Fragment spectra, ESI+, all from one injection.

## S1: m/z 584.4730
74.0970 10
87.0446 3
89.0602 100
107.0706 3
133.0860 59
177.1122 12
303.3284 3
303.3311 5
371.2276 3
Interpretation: Tentatively CCCCCCCCCCCCCCOCCOCCOCCOCCOCCOCCOCCOCCO or a related isomer (C30H62O9, [M+NH4]+). Likely class: Organooxygen compounds. Elutes at 31.0 min.
Fragment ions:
- m/z 89.0602 C4H9O2+
- m/z 133.0860 C6H13O3+
- m/z 177.1122 C8H17O4+
Ranked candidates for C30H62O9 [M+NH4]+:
- CCCCCCCCCCCCCCOCCOCCOCCOCCOCCOCCOCCOCCO: 59%
- none of these: 41%

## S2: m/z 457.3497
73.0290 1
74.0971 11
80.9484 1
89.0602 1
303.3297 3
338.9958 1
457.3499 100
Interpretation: Ion formula C24H50NaO6+; adduct and structure open. Another ion of the same compound would help confirm this. Elutes at 31.1 min.

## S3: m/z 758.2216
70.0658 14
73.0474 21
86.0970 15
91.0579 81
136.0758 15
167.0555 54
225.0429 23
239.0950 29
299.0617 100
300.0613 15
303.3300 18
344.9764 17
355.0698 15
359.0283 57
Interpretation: Likely siloxane background ion. Elutes at 31.1 min.

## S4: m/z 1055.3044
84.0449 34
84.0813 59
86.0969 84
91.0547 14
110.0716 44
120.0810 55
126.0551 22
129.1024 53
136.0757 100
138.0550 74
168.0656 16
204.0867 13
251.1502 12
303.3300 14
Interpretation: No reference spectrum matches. No formula scored well. Fragments with one fitting formula: 120.0810 C8H10N+, 110.0716 C5H8N3+, 91.0547 C7H7+, 86.0969 C5H12N+, 84.0813 C5H10N+, 84.0449 C4H6NO+. Elutes at 31.1 min.

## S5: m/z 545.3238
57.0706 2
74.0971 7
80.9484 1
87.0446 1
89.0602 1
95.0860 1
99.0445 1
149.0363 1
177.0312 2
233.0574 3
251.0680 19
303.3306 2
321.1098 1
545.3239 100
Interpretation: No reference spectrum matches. No formula scored well. Fragments with one fitting formula: 99.0445 C5H7O2+, 95.0860 C7H11+, 74.0971 C4H12N+, 57.0706 C4H9+. Elutes at 31.2 min.

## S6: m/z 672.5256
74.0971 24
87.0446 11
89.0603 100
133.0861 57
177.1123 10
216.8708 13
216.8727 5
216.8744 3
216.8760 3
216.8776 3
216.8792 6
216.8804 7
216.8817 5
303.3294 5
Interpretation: Tentative composition C34H74NO11+. Likely class: Organooxygen compounds. Elutes at 31.3 min.
Fragment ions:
- m/z 87.0446 C4H7O2+
- m/z 89.0603 C4H9O2+
- m/z 133.0861 C6H13O3+
- m/z 177.1123 C8H17O4+

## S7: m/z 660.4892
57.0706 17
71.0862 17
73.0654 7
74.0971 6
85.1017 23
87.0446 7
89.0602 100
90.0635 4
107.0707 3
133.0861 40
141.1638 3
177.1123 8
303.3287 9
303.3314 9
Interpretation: Tentatively CCCCCCCCCCOCCOCCOCCOCCOCCOCCOCCOCCOCCOCCOCCO or a related isomer (C32H66O12, [M+NH4]+). Likely class: Organooxygen compounds. Elutes at 31.3 min.
Fragment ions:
- m/z 57.0706 C4H9+
- m/z 71.0862 C5H11+
- m/z 73.0654 C4H9O+
- m/z 85.1017 C6H13+
- m/z 87.0446 C4H7O2+
- m/z 89.0602 C4H9O2+
- m/z 133.0861 C6H13O3+
- m/z 177.1123 C8H17O4+
Ranked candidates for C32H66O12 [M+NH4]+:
- CCCCCCCCCCOCCOCCOCCOCCOCCOCCOCCOCCOCCOCCOCCO: 60%
- none of these: 40%

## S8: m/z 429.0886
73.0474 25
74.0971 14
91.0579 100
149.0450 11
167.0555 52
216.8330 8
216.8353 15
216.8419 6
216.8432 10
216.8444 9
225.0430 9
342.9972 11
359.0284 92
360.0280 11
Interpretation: Likely siloxane background ion. Elutes at 31.3 min.

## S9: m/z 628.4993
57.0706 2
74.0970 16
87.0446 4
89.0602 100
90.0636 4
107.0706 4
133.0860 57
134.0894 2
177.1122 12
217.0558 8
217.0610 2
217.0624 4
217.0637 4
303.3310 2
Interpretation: Tentatively CCCCCCCCCCCCCCOCCOCCOCCOCCOCCOCCOCCOCCOCCO or a related isomer (C32H66O10, [M+NH4]+). Likely class: Organooxygen compounds. Elutes at 31.3 min.
Fragment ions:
- m/z 87.0446 C4H7O2+
- m/z 89.0602 C4H9O2+
- m/z 107.0706 C4H11O3+
- m/z 133.0860 C6H13O3+
- m/z 177.1122 C8H17O4+
- m/z 217.0558 C5H13O9+
Ranked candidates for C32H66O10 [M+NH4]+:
- CCCCCCCCCCCCCCOCCOCCOCCOCCOCCOCCOCCOCCOCCO: 63%
- none of these: 37%

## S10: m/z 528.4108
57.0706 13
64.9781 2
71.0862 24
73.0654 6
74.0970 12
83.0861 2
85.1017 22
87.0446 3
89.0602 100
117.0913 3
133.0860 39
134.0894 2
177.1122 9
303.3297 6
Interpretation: Likely CCCCCCCCCCOCCOCCOCCOCCOCCOCCOCCOCCO or a close isomer (C26H54O9, [M+NH4]+). Likely class: Organooxygen compounds. Elutes at 31.4 min.
Fragment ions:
- m/z 57.0706 C4H9+
- m/z 71.0862 C5H11+
- m/z 73.0654 C4H9O+
- m/z 85.1017 C6H13+
- m/z 89.0602 C4H9O2+
- m/z 133.0860 C6H13O3+
- m/z 177.1122 C8H17O4+
Ranked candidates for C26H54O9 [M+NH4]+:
- CCCCCCCCCCOCCOCCOCCOCCOCCOCCOCCOCCO: 71%
- none of these: 29%

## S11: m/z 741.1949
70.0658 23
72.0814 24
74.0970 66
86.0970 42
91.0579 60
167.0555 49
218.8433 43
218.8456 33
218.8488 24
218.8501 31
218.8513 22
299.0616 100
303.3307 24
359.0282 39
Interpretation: Likely siloxane background ion. Elutes at 31.4 min.

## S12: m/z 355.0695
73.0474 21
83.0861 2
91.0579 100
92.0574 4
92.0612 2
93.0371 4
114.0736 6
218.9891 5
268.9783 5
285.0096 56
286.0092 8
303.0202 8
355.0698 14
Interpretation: Likely siloxane background ion. Elutes at 31.4 min.

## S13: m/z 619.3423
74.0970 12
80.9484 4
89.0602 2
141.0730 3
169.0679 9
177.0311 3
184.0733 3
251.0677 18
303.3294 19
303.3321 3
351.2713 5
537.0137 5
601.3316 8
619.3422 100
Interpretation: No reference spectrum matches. No formula scored well. Fragments with one fitting formula: 89.0602 C4H9O2+, 74.0970 C4H12N+. Elutes at 31.5 min.

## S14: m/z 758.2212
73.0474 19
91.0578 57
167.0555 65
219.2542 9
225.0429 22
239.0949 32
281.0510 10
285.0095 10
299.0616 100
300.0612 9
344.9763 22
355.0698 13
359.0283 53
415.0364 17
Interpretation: Likely siloxane background ion. Elutes at 31.5 min.

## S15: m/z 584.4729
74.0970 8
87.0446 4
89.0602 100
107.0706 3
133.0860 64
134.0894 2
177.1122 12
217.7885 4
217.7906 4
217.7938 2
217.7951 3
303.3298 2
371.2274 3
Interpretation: Tentatively CCCCCCCCCCCCCCOCCOCCOCCOCCOCCOCCOCCOCCO or a related isomer (C30H62O9, [M+NH4]+). Likely class: Organooxygen compounds. Elutes at 31.6 min.
Fragment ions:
- m/z 87.0446 C4H7O2+
- m/z 89.0602 C4H9O2+
- m/z 133.0860 C6H13O3+
- m/z 177.1122 C8H17O4+
Ranked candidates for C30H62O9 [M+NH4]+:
- CCCCCCCCCCCCCCOCCOCCOCCOCCOCCOCCOCCOCCO: 59%
- none of these: 41%

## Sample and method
Sample origin: Vipera
Mass spectrometer: Q Exactive HF
Preparation in this study: Venom samples analysed native or reduced with TCEP; top-down LC-MS/MS on Q Exactive HF.
Sample metadata: treatment: reduced with TCEP; material: venom
Title: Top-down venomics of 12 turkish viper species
